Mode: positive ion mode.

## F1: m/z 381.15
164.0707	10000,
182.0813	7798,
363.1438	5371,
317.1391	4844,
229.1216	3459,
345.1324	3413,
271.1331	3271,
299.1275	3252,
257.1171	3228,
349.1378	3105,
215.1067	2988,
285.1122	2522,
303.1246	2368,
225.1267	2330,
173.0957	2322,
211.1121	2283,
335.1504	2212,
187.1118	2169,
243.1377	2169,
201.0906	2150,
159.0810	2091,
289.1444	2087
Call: No confident formula. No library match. Retention 4.8 min.

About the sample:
Source given for the study: environmental samples
MS platform: Q Exactive
Setting: coral reef, Moorea
Extract: solid-phase extraction (PPL)
Material: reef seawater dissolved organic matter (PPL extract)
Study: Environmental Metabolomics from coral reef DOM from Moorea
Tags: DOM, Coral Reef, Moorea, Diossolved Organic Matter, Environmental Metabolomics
